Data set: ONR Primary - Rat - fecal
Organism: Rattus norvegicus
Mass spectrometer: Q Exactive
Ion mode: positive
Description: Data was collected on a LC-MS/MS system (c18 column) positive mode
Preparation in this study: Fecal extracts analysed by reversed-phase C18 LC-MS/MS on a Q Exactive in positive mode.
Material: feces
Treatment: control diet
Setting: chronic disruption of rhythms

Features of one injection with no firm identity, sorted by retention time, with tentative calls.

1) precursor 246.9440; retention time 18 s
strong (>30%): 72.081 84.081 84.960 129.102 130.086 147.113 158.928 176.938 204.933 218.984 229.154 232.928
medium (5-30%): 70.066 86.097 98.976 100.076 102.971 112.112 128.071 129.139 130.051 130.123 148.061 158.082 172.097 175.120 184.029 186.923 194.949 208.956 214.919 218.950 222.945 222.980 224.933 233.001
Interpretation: Reads as inorganic or metal-containing ion. A better scan would help confirm this. (p = 0.78)

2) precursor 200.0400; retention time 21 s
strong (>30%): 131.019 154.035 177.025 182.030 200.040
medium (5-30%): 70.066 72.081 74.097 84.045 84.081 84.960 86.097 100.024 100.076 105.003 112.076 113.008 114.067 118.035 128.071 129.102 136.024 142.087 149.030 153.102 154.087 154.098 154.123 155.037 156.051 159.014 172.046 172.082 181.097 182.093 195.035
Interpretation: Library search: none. No confident formula. Neutral losses: H2O to 182.030, CO to 172.046, CO2 to 156.051, CH2O2 to 154.035.

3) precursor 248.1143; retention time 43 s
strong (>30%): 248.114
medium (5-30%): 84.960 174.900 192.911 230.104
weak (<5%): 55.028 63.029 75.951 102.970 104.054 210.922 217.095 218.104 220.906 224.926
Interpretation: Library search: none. No confident formula. Neutral losses: H2O to 230.104, CH2O to 218.104.

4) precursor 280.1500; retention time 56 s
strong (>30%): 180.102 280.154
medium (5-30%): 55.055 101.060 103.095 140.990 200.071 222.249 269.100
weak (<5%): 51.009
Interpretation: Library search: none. No confident formula. By mass alone: 101.060 C5H9O2+, 55.055 C4H7+.

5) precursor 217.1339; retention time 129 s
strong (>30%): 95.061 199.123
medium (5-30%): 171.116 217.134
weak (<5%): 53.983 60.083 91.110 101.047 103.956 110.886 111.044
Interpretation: Likely formula C13H16N2O ([M+H]+, ion C13H17N2O+). (p = 0.88).
Peak assignments: 95.061: C5H7N2+; 199.123: C13H15N2+; 217.134: C13H17N2O+ (precursor)
Structure candidates for C13H16N2O [M+H]+, most likely first: [3-[1-(1H-imidazol-5-yl)ethyl]-2-methylphenyl]methanol, Cc1c(CO)cccc1C(C)c1cnc[nH]1, p=0.17; something else, p=0.83

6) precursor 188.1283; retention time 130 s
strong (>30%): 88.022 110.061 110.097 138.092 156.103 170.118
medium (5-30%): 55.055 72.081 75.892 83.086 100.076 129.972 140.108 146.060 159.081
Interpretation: Likely formula C9H17NO3 ([M+H]+, ion C9H18NO3+). (p = 0.81).
Peak assignments: 55.055: C4H7+; 72.081: C4H10N+; 83.086: C6H11+; 100.076: C5H10NO+; 110.061: C6H8NO+; 110.097: C7H12N+; 138.092: C8H12NO+; 140.108: C8H14NO+; 156.103: C8H14NO2+; 170.118: C9H16NO2+

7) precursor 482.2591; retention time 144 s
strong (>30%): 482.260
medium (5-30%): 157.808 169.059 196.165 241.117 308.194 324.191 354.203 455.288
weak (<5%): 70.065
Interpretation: Likely formula C20H37N5O7 ([M+Na]+, ion C20H37N5NaO7+). A better scan would help confirm this. (p = 0.89).
Peak assignments: 70.065: C4H8N+; 241.117: C9H18N2NaO4+; 324.191: C14H27N3NaO4+; 354.203: C17H28N3O5+; 482.260: C20H37N5NaO7+ (precursor)

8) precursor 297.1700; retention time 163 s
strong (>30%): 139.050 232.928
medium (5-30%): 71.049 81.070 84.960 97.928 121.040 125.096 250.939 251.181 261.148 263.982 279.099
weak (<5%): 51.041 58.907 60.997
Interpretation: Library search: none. No confident formula. By mass alone: 125.096 C8H13O+, 81.070 C6H9+, 71.049 C4H7O+.

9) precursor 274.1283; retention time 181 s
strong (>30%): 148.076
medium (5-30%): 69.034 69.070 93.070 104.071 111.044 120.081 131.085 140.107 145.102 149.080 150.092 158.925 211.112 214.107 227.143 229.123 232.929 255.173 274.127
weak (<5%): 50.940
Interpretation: Ion formula C12H20NO6+; adduct and structure open. A better scan would help confirm this. (p = 0.91).
Peak assignments: 69.034: C4H5O+; 69.070: C5H9+; 93.070: C7H9+; 104.071: C4H10NO2+; 111.044: C6H7O2+; 120.081: C8H10N+; 131.085: C10H11+; 140.107: C8H14NO+; 145.102: C11H13+; 148.076: C9H10NO+; 150.092: C9H12NO+; 214.107: C10H16NO4+; 274.127: C12H20NO6+ (precursor)

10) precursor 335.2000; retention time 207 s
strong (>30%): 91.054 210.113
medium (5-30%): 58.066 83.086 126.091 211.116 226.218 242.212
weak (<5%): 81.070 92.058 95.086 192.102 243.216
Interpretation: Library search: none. Formula candidates: C15H31N2O4S+ (68% of fragment height). By mass alone: 91.054 C7H7+, 83.086 C6H11+, 58.066 C3H8N+. Often a marker: 91.054 (benzyl or tropylium); isomers are possible.

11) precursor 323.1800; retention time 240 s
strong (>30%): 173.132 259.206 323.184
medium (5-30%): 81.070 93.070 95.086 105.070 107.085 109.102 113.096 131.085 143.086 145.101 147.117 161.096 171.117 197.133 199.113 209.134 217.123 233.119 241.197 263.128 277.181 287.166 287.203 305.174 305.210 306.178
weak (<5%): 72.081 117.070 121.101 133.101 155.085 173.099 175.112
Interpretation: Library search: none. No confident formula. Neutral losses: HCl to 287.203. By mass alone: 173.132 C13H17+, 171.117 C13H15+, 147.117 C11H15+, 145.101 C11H13+, 143.086 C11H11+, 133.101 C10H13+, 131.085 C10H11+, 121.101 C9H13+, 117.070 C9H9+, 113.096 C7H13O+, 109.102 C8H13+, 107.085 C8H11+, 105.070 C8H9+, 95.086 C7H11+, 93.070 C7H9+, 81.070 C6H9+, 72.081 C4H10N+.

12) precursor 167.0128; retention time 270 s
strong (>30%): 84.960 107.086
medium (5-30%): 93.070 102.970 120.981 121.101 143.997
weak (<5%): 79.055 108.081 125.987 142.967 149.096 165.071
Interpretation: Reads as inorganic or metal-containing ion. A better scan would help confirm this. (p = 0.78)

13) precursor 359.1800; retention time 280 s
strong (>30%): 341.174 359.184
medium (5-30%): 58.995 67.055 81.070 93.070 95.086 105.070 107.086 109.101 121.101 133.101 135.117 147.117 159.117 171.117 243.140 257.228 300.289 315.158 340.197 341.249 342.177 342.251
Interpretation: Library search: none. No confident formula. By mass alone: 171.117 C13H15+, 159.117 C12H15+, 147.117 C11H15+, 135.117 C10H15+, 133.101 C10H13+, 121.101 C9H13+, 109.101 C8H13+, 107.086 C8H11+, 105.070 C8H9+, 95.086 C7H11+, 93.070 C7H9+, 81.070 C6H9+, 67.055 C5H7+.

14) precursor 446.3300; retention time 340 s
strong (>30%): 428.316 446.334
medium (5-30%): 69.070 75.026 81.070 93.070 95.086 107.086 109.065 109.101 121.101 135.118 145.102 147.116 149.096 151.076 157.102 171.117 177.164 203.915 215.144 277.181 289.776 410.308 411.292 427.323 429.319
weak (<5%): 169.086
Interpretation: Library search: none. No confident formula. By mass alone: 171.117 C13H15+, 157.102 C12H13+, 149.096 C10H13O+, 145.102 C11H13+, 135.118 C10H15+, 121.101 C9H13+, 109.101 C8H13+, 109.065 C7H9O+, 107.086 C8H11+, 95.086 C7H11+, 93.070 C7H9+, 81.070 C6H9+, 69.070 C5H9+.

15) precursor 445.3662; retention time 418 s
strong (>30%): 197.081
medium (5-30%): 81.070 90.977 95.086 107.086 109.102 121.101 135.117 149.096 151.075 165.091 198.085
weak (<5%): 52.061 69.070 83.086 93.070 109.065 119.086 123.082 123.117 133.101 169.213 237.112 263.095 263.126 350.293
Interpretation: Ion formula probably C29H49O3+. This spectrum alone may not be enough to confirm it. Some main peaks are unassigned, so the spectrum may be mixed.

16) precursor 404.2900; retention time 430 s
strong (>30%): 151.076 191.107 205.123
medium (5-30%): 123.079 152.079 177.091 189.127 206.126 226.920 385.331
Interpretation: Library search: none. Formula candidates: C23H38N3O3+ (72% of fragment height). Top candidate: [M+H]+ of C23H37N3O3. Assuming C23H38N3O3+: assigned ions: 205.123 C13H17O2+, 191.107 C12H15O2+, 189.127 C13H17O+, 177.091 C11H13O2+, 151.076 C9H11O2+.
